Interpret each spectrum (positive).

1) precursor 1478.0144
strong (>30%): 274.9709 [C3H10NaO9P2+] 601.5222 603.5378
medium (5-30%): 95.0860 [C7H11+] 256.9602 [C3H8NaO8P2+] 265.2542 [C18H33O+]
Annotation?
A weak lead: CL 72:5, C81H148O17P2, [M+Na]+. RT 25.6 min.

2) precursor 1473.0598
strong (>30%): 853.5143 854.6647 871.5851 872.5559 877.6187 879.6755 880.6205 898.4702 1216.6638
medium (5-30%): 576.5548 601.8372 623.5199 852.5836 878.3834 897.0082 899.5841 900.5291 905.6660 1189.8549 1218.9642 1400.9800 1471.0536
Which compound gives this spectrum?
Ion formula probably C81H152NO17P2+. Some main peaks are unassigned, so the spectrum may be mixed. RT 25.6 min.

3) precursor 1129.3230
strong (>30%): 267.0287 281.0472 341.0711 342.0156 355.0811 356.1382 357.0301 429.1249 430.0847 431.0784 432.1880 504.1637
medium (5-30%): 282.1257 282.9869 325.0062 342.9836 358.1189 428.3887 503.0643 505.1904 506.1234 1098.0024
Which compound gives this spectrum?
Reads as siloxane background ion. This scan alone may not settle the call. RT 25.7 min.

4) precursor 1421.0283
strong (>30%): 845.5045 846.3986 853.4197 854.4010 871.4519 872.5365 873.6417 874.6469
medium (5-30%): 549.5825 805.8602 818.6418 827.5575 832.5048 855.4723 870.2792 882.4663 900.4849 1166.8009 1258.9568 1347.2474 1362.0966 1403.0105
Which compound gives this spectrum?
Ion formula probably C77H148NO17P2+. Some main peaks are unassigned, so the spectrum may be mixed. RT 25.6 min.

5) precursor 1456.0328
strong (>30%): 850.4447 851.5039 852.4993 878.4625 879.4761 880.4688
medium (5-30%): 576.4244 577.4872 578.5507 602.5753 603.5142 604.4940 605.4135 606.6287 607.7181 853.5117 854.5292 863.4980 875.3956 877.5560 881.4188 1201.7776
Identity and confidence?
Ion formula probably C81H149O17P2+. Another ion of the same compound would help confirm this. Some main peaks are unassigned, so the spectrum may be mixed. RT 25.6 min.

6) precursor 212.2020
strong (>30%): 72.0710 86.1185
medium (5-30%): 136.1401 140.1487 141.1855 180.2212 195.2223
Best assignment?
Ion formula probably C13H26NO+. Some main peaks are unassigned, so the spectrum may be mixed. RT 25.8 min.

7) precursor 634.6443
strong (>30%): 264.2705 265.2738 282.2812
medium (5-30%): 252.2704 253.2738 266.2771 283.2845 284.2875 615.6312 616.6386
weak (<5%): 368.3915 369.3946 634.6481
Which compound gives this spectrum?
Reads as inorganic or metal-containing ion. This scan alone may not settle the call. RT 25.5 min.

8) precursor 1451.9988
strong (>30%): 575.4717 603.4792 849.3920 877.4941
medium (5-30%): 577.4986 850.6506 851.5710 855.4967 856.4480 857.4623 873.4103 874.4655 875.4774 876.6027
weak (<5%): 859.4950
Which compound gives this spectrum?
Ion formula probably C79H146NaO17P2+. This scan alone may not settle the call. Some main peaks are unassigned, so the spectrum may be mixed. RT 25.9 min.

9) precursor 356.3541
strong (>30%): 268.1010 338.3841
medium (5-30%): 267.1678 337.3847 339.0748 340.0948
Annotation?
Composition C22H46NO2+; not identified further. Some main peaks are unassigned, so the spectrum may be mixed. RT 25.7 min.

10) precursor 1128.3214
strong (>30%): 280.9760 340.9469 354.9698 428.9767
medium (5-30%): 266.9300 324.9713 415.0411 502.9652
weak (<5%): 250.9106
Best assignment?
Reads as siloxane background ion. This scan alone may not settle the call. RT 25.7 min.

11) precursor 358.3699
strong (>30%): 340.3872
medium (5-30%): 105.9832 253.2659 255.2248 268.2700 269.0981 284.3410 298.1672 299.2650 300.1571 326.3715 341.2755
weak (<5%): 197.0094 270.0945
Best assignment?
Ion formula probably C22H48NO2+. RT 25.7 min.

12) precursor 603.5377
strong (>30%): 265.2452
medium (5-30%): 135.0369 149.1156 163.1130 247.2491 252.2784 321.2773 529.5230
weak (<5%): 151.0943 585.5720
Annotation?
Ion formula probably C39H71O4+. Some main peaks are unassigned, so the spectrum may be mixed. RT 25.8 min.

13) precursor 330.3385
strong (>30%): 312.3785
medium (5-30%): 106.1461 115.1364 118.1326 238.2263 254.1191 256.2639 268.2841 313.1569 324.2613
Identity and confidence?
Ion formula probably C20H44NO2+. Some main peaks are unassigned, so the spectrum may be mixed. RT 25.7 min.

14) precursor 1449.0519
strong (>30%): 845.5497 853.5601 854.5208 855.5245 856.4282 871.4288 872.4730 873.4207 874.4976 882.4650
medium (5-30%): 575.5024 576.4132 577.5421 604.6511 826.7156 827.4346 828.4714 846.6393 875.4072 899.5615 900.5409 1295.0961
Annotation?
Ion formula probably C79H150NO17P2+. What was isolated is the M+2 isotope of that ion. RT 25.5 min.

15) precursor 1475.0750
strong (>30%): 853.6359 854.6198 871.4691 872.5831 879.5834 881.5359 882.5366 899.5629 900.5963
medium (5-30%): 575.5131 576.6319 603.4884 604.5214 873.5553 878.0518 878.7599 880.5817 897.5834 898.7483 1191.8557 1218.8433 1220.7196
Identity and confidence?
Ion formula probably C81H154NO17P2+. Some main peaks are unassigned, so the spectrum may be mixed. RT 25.9 min.

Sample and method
Organism or sample type: Homo sapiens
MS platform: LTQ Orbitrap Velos
Sample: treatment: viral protein NSP4 plasmid; strain: HEK293T; material: cells; time: 48 h
Project: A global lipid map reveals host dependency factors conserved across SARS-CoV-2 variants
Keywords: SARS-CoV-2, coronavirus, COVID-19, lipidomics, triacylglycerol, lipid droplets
